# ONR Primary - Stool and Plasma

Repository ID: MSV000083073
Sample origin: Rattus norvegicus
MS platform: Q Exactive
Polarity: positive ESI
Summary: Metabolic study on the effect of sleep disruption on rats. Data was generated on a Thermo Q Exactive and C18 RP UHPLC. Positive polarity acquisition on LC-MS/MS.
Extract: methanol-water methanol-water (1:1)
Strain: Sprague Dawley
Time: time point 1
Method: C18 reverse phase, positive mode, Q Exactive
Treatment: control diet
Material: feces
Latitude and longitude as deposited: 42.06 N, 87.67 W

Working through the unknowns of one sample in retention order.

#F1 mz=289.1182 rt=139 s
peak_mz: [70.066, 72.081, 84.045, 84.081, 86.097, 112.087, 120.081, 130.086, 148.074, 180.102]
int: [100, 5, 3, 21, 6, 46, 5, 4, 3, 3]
Best ion formula, uncertain: C15H17N2O4+. A better scan would help confirm this.
Fragment ions: 130.086 = C6H12NO2+; 120.081 = C8H10N+; 86.097 = C5H12N+; 84.081 = C5H10N+; 72.081 = C4H10N+; 70.066 = C4H8N+
Chance of each structure for C15H16N2O4 [M+H]+: O=C(O)CCC1NC(C(=O)O)Cc2c1[nH]c1ccccc21 (0.30); other (0.70)

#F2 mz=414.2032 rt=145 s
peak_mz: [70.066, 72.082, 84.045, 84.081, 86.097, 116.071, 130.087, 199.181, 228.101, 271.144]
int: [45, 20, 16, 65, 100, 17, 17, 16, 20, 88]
By mass alone: 130.087 C6H12NO2+, 116.071 C5H10NO2+, 86.097 C5H12N+, 84.081 C5H10N+, 84.045 C4H6NO+, 72.082 C4H10N+, 70.066 C4H8N+. Possible markers: 86.097 (leucine or isoleucine immonium), 84.081 (lysine or pipecolate immonium), 84.045 (glutamate or glutamine fragment). Tentative formulas, best first: C22H28N3O5+ (90% of fragment height). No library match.

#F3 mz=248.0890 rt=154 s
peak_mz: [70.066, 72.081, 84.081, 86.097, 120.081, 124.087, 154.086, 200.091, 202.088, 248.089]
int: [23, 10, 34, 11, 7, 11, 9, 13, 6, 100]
Likely formula C11H15NO4 ([M+Na]+, ion C11H15NNaO4+). A better scan would help confirm this.
Fragment ions: 248.089 = C11H15NNaO4+ precursor; 200.091 = C9H14NO4+; 154.086 = C8H12NO2+; 120.081 = C8H10N+; 86.097 = C5H12N+; 84.081 = C5H10N+; 72.081 = C4H10N+; 70.066 = C4H8N+
Chance of each structure for C11H15NO4 [M+Na]+: Etilevodopa, CCOC(=O)C(N)Cc1ccc(O)c(O)c1 (0.24); COC(=O)C1=C(C)NC(C)=C(C(=O)OC)C1 (0.03); other (0.73)

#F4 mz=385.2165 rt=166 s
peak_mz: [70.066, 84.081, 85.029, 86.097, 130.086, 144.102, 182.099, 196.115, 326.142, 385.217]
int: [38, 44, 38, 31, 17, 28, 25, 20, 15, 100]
By mass alone: 144.102 C7H14NO2+, 130.086 C6H12NO2+, 86.097 C5H12N+, 85.029 C4H5O2+, 84.081 C5H10N+, 70.066 C4H8N+. Possible markers: 86.097 (leucine or isoleucine immonium), 84.081 (lysine or pipecolate immonium), 70.066 (proline immonium). Formula: undetermined. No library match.

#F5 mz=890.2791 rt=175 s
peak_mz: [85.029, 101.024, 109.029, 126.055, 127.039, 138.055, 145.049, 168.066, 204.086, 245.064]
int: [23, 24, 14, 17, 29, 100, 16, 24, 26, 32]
By mass alone: 168.066 C8H10NO3+, 138.055 C7H8NO2+, 127.039 C6H7O3+, 126.055 C6H8NO2+, 109.029 C6H5O2+, 101.024 C4H5O3+, 85.029 C4H5O2+. Formula: undetermined. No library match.

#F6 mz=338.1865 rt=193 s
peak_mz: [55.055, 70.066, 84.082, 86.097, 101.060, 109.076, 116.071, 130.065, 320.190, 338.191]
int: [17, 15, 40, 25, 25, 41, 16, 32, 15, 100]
Tentative formulas, best first: C20H24N3O2+ (64% of fragment height). Top candidate: [M+H]+ of C20H23N3O2. If C20H24N3O2+: fragments: 130.065 C9H8N+, 116.071 C5H10NO2+, 109.076 C6H9N2+, 101.060 C5H9O2+, 86.097 C5H12N+, 84.082 C5H10N+, 70.066 C4H8N+, 55.055 C4H7+. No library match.

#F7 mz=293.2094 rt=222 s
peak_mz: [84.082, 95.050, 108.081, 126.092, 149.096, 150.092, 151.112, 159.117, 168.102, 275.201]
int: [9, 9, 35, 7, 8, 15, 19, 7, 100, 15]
Composition C18H29O3+; not identified further. Much of the strong signal is not assigned to this ion.

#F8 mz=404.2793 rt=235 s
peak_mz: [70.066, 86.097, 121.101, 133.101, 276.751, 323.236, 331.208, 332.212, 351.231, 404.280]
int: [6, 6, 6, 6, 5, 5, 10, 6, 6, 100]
Best ion formula, uncertain: C24H38NO4+. A better scan would help confirm this.
Fragment ions: 404.280 = C24H38NO4+ precursor; 323.236 = C23H31O+; 133.101 = C10H13+; 121.101 = C9H13+; 86.097 = C5H12N+; 70.066 = C4H8N+
Chance of each structure for C24H37NO4 [M+H]+: COC1CC(=O)C23C(=O)NC(CC(C)C)C2C(C)C(C)=CC3C=C(C)CCC1O (0.05); CC(CCC(=O)O)C1CCC2C3CCC4CC(=O)CCC4(C)C3CC(=O)NC12C (0.05); Flavichalasine G, CC1=CC2C=C(C)C(C)C3C(CC(C)C)NC(=O)C23C(=O)CCC(O)C(O)CC1 (0.04); other (0.86)

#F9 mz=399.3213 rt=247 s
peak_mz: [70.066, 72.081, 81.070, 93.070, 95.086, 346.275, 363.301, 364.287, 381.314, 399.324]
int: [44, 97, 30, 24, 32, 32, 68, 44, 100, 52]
Likely formula C22H42N2O4 ([M+H]+, ion C22H43N2O4+).
Fragment ions: 399.324 = C22H43N2O4+ precursor; 364.287 = C22H38NO3+; 363.301 = C22H39N2O2+; 346.275 = C22H36NO2+; 95.086 = C7H11+; 93.070 = C7H9+; 81.070 = C6H9+; 72.081 = C4H10N+; 70.066 = C4H8N+

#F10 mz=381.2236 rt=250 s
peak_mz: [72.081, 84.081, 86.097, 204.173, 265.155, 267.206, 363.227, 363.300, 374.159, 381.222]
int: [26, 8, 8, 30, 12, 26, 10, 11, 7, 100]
By mass alone: 86.097 C5H12N+, 84.081 C5H10N+, 72.081 C4H10N+. Possible markers: 86.097 (leucine or isoleucine immonium), 84.081 (lysine or pipecolate immonium). Formula: undetermined. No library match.

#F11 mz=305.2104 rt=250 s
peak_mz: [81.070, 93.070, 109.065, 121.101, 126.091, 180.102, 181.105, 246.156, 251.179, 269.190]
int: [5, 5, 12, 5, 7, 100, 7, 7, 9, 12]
Composition C19H29O3+; not identified further. A better scan would help confirm this. Much of the strong signal is not assigned to this ion.

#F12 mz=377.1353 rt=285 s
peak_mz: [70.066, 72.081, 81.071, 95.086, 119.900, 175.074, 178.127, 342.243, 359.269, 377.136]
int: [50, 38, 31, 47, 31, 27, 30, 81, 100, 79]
By mass alone: 95.086 C7H11+, 72.081 C4H10N+, 70.066 C4H8N+. Possible markers: 70.066 (proline immonium). Formula: undetermined. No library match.

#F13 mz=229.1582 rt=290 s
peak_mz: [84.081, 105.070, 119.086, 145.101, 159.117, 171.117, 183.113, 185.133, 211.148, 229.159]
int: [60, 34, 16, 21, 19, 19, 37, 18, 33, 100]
Mass differences fit H2O to 211.148. By mass alone: 171.117 C13H15+, 159.117 C12H15+, 145.101 C11H13+, 119.086 C9H11+, 105.070 C8H9+. Formula: undetermined. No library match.

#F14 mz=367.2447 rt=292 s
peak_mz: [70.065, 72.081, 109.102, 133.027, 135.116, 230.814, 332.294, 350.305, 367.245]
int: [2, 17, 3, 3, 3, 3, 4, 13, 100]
By mass alone: 72.081 C4H10N+, 70.065 C4H8N+. Formula: undetermined. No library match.

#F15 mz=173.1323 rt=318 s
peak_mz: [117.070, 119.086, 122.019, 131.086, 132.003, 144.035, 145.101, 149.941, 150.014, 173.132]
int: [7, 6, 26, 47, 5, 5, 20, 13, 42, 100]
Composition C13H17+; not identified further.

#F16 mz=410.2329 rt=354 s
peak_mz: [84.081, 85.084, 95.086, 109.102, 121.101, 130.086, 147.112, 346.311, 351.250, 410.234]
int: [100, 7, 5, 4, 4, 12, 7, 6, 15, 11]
By mass alone: 130.086 C6H12NO2+, 95.086 C7H11+, 84.081 C5H10N+. Possible markers: 84.081 (lysine or pipecolate immonium). Formula: undetermined. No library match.

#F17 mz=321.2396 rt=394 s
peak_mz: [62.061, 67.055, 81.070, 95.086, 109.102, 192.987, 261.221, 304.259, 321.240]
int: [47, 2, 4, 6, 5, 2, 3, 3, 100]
Composition C18H34NaO3+; not identified further. This ion alone may not settle the call.
